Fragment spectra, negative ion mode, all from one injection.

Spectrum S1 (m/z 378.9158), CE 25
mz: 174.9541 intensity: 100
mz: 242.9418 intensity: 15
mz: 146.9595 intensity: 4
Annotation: Reads as inorganic or metal-containing ion. It comes off at 9.7 min.

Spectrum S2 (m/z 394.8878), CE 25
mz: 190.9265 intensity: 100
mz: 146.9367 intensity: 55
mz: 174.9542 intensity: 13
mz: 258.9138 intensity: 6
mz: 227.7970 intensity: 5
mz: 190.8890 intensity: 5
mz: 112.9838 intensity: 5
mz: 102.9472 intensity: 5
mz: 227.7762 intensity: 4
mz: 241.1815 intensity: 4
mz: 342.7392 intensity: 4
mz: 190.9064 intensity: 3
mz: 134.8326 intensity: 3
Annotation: Reads as inorganic or metal-containing ion. It comes off at 9.7 min.

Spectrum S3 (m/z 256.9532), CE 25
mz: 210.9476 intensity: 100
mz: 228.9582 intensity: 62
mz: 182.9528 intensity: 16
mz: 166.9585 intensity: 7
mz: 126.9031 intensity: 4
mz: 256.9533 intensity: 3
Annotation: Reads as inorganic or metal-containing ion. It comes off at 9.5 min.

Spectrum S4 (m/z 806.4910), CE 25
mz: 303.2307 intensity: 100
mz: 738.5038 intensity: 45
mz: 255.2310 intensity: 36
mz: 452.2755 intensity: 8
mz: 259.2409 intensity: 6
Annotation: Likely the lipid PE 36:4 (C41H74NO8P, [M-H+HCOONa]-). This ion alone may not settle the call. It comes off at 9.4 min.
Fragment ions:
  255.2310 C16H31O2-
  259.2409 C19H31-
  303.2307 C20H31O2-
  738.5038 C41H73NO8P- loss of CHNaO2

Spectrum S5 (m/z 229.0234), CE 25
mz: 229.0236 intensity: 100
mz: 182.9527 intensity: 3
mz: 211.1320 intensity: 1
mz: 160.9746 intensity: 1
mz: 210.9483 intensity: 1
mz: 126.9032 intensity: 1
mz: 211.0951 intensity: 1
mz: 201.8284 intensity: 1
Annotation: Reads as inorganic or metal-containing ion. It comes off at 9.4 min.

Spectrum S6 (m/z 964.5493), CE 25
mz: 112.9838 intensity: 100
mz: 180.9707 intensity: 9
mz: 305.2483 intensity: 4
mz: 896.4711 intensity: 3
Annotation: Tentative composition C49H82F3NO12P-. This ion alone may not settle the call. It comes off at 9.5 min.
Fragment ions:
  180.9707 CH4F2O6P-

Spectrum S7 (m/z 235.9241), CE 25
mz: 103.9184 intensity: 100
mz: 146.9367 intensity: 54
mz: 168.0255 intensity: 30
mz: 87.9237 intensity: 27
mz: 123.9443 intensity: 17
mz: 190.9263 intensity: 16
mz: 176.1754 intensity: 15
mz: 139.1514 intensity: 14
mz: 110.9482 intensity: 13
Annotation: Reads as inorganic or metal-containing ion. It comes off at 9.4 min.

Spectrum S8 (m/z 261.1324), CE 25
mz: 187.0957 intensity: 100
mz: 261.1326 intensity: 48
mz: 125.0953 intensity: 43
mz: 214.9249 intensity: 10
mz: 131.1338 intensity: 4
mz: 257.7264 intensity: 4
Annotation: Tentative composition C12H21O6-. It comes off at 9.3 min.
Fragment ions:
  125.0953 C8H13O- loss of C4H8O5
  187.0957 C9H15O4- loss of C3H6O2
  261.1326 C12H21O6- (precursor)

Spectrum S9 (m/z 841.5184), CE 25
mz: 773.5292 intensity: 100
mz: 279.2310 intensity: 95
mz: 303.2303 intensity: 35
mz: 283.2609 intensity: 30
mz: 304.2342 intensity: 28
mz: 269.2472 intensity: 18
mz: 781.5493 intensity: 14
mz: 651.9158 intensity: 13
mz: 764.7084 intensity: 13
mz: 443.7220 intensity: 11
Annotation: Ion C45H78O12P-, likely [M-H]- of C45H79O12P; structure open. It comes off at 9.5 min.
Fragment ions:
  269.2472 C17H33O2-
  279.2310 C18H31O2-
  303.2303 C20H31O2-

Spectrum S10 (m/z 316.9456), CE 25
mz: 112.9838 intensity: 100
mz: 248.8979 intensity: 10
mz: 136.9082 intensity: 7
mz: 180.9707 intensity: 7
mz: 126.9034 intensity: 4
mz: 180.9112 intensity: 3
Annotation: Reads as inorganic or metal-containing ion. The spectrum may be mixed. It comes off at 9.7 min.

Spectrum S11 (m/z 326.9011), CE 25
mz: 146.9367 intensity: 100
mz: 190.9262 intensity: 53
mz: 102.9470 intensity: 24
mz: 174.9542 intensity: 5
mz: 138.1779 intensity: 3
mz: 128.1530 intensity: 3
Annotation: Reads as inorganic or metal-containing ion. It comes off at 9.7 min.

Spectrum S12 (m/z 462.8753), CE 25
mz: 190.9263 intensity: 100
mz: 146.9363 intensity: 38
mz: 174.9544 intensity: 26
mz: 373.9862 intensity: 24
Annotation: Reads as inorganic or metal-containing ion. A better scan would help confirm this. It comes off at 9.8 min.

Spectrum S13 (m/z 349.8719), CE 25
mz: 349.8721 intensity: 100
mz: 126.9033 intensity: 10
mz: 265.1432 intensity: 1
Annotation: Reads as inorganic or metal-containing ion. A better scan would help confirm this. It comes off at 9.6 min.

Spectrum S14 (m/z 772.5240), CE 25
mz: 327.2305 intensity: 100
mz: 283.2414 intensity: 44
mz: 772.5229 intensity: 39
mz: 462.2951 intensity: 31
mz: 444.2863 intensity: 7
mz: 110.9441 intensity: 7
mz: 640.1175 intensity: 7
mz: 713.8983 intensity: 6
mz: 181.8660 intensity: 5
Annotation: A weak lead: PE O-40:8, C45H76NO7P, [M-H]-. It comes off at 9.7 min.
Fragment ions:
  283.2414 C21H31-
  327.2305 C22H31O2-
  444.2863 C23H43NO5P-
  462.2951 C23H45NO6P-
  772.5229 C45H75NO7P- (precursor)

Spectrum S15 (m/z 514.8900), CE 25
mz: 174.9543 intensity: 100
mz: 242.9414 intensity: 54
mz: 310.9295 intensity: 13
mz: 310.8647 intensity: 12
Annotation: Reads as inorganic or metal-containing ion. It comes off at 9.8 min.

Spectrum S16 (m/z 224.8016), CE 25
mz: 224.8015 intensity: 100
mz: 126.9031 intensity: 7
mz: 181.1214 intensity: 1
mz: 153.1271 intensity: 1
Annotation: Reads as inorganic or metal-containing ion. A better scan would help confirm this. It comes off at 9.3 min.

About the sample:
Species: Mus musculus
Acquired on: Thermo Q Exactive Plus Orbitrap
Preparation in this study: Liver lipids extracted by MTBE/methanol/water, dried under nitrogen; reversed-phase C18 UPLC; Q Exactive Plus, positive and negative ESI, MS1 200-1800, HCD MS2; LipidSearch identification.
Method: negative mode, reversed phase C18
Material: liver
Genotype: LBP overexpression knock-in (LBP KI/KI)
Time: 16 weeks
Treatment: high-fat diet
Title: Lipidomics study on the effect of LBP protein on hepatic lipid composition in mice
